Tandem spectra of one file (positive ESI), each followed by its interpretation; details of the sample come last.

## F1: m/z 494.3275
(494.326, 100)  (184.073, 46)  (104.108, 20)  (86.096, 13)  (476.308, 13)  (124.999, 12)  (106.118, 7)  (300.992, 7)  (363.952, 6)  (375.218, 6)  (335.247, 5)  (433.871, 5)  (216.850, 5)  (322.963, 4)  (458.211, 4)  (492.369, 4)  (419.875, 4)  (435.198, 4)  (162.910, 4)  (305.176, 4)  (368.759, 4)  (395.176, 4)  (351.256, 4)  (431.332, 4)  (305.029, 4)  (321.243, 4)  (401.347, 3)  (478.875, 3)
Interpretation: Likely the lipid LPC 16:1 (C24H48NO7P, [M+H]+). RT 4.1 min.
Assigned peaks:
  494.326 = C24H49NO7P+ precursor
  476.308 = C24H47NO6P+ (loss of H2O)
  124.999 = C2H6O4P+
  104.108 = C5H14NO+
  86.096 = C5H12N+

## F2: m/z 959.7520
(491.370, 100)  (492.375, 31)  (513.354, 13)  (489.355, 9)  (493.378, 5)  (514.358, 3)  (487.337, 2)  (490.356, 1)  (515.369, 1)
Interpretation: Best ion formula, uncertain: C56H104NaO10+. RT 5.4 min.

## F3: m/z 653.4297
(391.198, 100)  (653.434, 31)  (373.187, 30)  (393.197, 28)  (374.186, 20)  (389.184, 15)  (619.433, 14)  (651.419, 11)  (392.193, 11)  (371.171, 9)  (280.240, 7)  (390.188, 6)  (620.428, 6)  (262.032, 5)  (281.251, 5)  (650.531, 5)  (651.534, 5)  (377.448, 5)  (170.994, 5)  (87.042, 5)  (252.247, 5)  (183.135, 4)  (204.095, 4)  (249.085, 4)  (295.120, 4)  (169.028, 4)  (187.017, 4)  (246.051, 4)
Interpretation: Tentative formulas, best first: C33H67O8P2+, score 0.14. RT 6.0 min.

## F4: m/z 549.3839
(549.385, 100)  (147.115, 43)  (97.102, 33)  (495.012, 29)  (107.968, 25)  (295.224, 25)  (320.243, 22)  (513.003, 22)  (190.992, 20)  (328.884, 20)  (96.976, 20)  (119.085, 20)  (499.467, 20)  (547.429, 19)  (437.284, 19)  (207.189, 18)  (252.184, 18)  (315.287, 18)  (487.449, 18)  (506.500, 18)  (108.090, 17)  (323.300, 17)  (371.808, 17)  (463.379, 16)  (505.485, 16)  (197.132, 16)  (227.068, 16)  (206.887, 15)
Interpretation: Losses from the precursor: C3H2O3 to 463.379. Small ions: 97.102 C7H13+. RT 6.6 min.

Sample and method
Sample origin: Homo sapiens
Instrument: maXis
Study: DrugMetabolism
